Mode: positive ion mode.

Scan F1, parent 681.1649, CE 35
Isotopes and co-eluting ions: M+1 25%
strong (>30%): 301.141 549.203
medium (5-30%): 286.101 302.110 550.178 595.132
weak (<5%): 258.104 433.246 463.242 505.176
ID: Tentative composition C30H33O18+. This scan alone may not settle the call. Elutes at 48.8 min.

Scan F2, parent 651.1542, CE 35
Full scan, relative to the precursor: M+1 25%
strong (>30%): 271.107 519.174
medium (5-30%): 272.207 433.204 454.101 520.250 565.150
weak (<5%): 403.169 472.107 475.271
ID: Ion formula C29H31O17+; adduct and structure open. This scan alone may not settle the call. Much of the strong signal is not assigned to this ion. Elutes at 49.8 min.

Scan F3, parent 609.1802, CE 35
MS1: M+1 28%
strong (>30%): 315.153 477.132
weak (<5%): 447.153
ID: Tentative composition C28H33O15+. This scan alone may not settle the call. Much of the strong signal is not assigned to this ion. Elutes at 49.9 min.

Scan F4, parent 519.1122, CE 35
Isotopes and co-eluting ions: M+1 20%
strong (>30%): 271.096 [C16H15O4+]
medium (5-30%): 433.115
weak (<5%): 475.262 501.278
ID: [M+H]+ of C24H22O13; a weak lead is O=C(O)CC(=O)OCC1OC(Oc2cc(O)c3c(=O)cc(-c4ccc(O)cc4)oc3c2)C(O)C(O)C1O or something close to it. This scan alone may not settle the call. Elutes at 50.1 min.
Ranked candidates: Pelargonidin 3-O-(6-O-malonyl-glucoside), O=C(O)CC(=O)OCC1OC(Oc2cc3c(O)cc(O)cc3[o+]c2-c2ccc(O)cc2)C(O)C(O)C1O as [M]+ 10%; O=C(O)CC(=O)OCC1OC(Oc2cc(O)c3c(=O)cc(-c4ccc(O)cc4)oc3c2)C(O)C(O)C1O as [M+H]+ 4%; not listed 86%

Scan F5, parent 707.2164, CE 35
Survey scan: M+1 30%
strong (>30%): 271.082 [C12H15O7+] 433.136 [C18H25O12+]
medium (5-30%): 545.257
ID: Tentative composition C33H39O17+. This scan alone may not settle the call. Elutes at 50.3 min.

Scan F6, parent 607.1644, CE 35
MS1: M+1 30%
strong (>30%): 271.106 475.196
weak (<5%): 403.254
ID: Tentative composition C28H31O15+. This scan alone may not settle the call. Much of the strong signal is not assigned to this ion. Elutes at 51.7 min.

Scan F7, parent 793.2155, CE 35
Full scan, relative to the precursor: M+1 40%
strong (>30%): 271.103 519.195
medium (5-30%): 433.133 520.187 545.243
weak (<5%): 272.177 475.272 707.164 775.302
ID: Tentative composition C34H42NaO20+. This scan alone may not settle the call. Elutes at 52.3 min.

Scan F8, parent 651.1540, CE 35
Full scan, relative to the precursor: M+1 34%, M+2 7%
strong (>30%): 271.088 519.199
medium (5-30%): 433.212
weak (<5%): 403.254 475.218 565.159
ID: Ion formula C29H31O17+; adduct and structure open. This scan alone may not settle the call. Much of the strong signal is not assigned to this ion. Elutes at 54.3 min.

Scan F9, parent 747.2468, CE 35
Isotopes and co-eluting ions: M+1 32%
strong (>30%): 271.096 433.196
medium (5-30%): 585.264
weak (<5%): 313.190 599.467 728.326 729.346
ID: Candidate ion formulas, none certain: C31H43N2O19+, score 0.09. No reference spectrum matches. Elutes at 55.2 min.

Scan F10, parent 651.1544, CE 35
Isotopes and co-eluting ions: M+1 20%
strong (>30%): 271.067 [C8H15O10+] 519.242
medium (5-30%): 433.130 565.228
weak (<5%): 403.358 475.128 632.369 633.266
ID: Ion formula C29H31O17+; adduct and structure open. This scan alone may not settle the call. Elutes at 57.3 min.

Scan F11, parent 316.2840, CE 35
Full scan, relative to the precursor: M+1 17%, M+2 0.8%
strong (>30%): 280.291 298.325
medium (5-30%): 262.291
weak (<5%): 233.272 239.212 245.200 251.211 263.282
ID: Tentative composition C18H38NO3+. Much of the strong signal is not assigned to this ion. Elutes at 64.8 min.

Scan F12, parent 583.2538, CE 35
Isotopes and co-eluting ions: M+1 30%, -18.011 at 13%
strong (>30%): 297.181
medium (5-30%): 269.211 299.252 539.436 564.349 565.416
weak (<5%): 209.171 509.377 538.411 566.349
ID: Candidate ion formulas, none certain: C31H37F2N4O3S+, score 0.11. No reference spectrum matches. Elutes at 68.7 min.

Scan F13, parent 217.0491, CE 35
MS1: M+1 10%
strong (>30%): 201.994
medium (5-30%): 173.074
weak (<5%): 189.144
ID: Tentative composition C12H9O4+. This scan alone may not settle the call. Much of the strong signal is not assigned to this ion. Elutes at 71.6 min.

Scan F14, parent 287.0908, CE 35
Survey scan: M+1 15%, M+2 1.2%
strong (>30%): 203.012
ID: Tentative composition C16H15O5+. This scan alone may not settle the call. Elutes at 75.2 min.

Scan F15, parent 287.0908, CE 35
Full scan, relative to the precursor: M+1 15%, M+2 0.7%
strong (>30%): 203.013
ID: Tentative composition C16H15O5+. Class: Coumarins and derivatives. This scan alone may not settle the call. Elutes at 75.2 min.
Ranked candidates for C16H14O5 [M+H]+: Oxypeucedanin, CC1(C)OC1COc1c2ccoc2cc2oc(=O)ccc12 21%; Pabulenol, C=C(C)C(O)COc1c2ccoc2cc2oc(=O)ccc12 3%; not listed 76%

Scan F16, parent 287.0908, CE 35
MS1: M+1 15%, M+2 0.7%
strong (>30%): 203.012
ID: Tentative composition C16H15O5+. Class: Coumarins and derivatives. This scan alone may not settle the call. Elutes at 75.4 min.
Ranked candidates for C16H14O5 [M+H]+: Oxypeucedanin, CC1(C)OC1COc1c2ccoc2cc2oc(=O)ccc12 21%; Pabulenol, C=C(C)C(O)COc1c2ccoc2cc2oc(=O)ccc12 4%; not listed 75%

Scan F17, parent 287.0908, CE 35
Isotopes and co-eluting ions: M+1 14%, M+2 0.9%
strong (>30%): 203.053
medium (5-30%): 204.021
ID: Tentative composition C16H15O5+. This scan alone may not settle the call. Much of the strong signal is not assigned to this ion. Elutes at 75.4 min.

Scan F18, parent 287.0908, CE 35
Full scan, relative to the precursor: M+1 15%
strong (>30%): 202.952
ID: Tentative composition C16H15O5+. This scan alone may not settle the call. Much of the strong signal is not assigned to this ion. Elutes at 75.4 min.

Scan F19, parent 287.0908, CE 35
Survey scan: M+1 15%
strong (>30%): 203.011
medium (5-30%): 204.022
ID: Tentative composition C16H15O5+. This scan alone may not settle the call. Elutes at 75.4 min.

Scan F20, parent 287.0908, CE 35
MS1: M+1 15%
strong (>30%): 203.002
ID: Tentative composition C16H15O5+. This scan alone may not settle the call. Much of the strong signal is not assigned to this ion. Elutes at 75.5 min.

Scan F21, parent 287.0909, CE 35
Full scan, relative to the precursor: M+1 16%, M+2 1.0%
strong (>30%): 203.033 [C11H7O4+]
ID: Tentative composition C16H15O5+. Class: Coumarins and derivatives. Elutes at 75.6 min.
Ranked candidates for C16H14O5 [M+H]+: Oxypeucedanin, CC1(C)OC1COc1c2ccoc2cc2oc(=O)ccc12 26%; Pabulenol, C=C(C)C(O)COc1c2ccoc2cc2oc(=O)ccc12 4%; not listed 70%

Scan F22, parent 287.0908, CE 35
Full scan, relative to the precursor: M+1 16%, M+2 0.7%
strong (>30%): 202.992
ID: Tentative composition C16H15O5+. This scan alone may not settle the call. Much of the strong signal is not assigned to this ion. Elutes at 75.6 min.

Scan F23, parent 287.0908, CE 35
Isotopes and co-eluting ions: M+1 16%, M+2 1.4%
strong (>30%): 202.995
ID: Tentative composition C16H15O5+. This scan alone may not settle the call. Much of the strong signal is not assigned to this ion. Elutes at 75.7 min.

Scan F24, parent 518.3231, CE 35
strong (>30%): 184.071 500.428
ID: Tentative composition C26H49NO7P+. This scan alone may not settle the call. The spectrum may be mixed. Elutes at 76.9 min.

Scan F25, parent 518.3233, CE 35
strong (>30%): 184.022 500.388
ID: Tentative composition C26H49NO7P+. This scan alone may not settle the call. Much of the strong signal is not assigned to this ion. The spectrum may be mixed. Elutes at 76.9 min.

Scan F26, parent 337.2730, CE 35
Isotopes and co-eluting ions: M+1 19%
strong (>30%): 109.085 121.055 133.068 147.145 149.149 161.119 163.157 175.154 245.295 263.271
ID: No formula scored well. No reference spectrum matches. Elutes at 78.6 min.

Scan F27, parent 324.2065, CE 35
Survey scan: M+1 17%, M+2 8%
strong (>30%): 268.170 [C18H22NO+]
weak (<5%): 212.162
ID: Tentative composition C20H26N3O+. This scan alone may not settle the call. Elutes at 80.5 min.

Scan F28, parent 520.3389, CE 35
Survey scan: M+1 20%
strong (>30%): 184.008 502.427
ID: Tentative composition C26H51NO7P+. This scan alone may not settle the call. Elutes at 81.2 min.

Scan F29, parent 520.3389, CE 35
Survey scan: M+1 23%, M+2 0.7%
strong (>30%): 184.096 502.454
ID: Tentative composition C26H51NO7P+. This scan alone may not settle the call. Elutes at 81.3 min.

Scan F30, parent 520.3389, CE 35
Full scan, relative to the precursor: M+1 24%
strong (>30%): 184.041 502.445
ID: Tentative composition C26H51NO7P+. This scan alone may not settle the call. Elutes at 81.3 min.

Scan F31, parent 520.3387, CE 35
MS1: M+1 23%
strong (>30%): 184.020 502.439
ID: Tentative composition C26H51NO7P+. This scan alone may not settle the call. Much of the strong signal is not assigned to this ion. Elutes at 81.3 min.

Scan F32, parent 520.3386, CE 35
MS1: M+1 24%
strong (>30%): 184.112 [C13H14N+] 502.459
ID: A weak lead: LPC 18:2, C26H50NO7P, [M+H]+. This scan alone may not settle the call. Elutes at 81.4 min.

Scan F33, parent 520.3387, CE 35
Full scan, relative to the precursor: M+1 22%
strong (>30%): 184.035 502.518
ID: Tentative composition C26H51NO7P+. This scan alone may not settle the call. Elutes at 81.4 min.

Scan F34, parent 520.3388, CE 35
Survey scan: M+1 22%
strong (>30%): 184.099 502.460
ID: Tentative composition C26H51NO7P+. This scan alone may not settle the call. Much of the strong signal is not assigned to this ion. Elutes at 81.5 min.

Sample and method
Listed for the study as a whole: Petroselinum crispum, blank sample
Mass spectrometer: LTQ-FT (Thermo Fisher Scientific)
Sample: organism: Petroselinum crispum; cultivar: Paramount; tissue: root; treatment: cultivation shelf grown
Title: LC-MS analysis of parsley
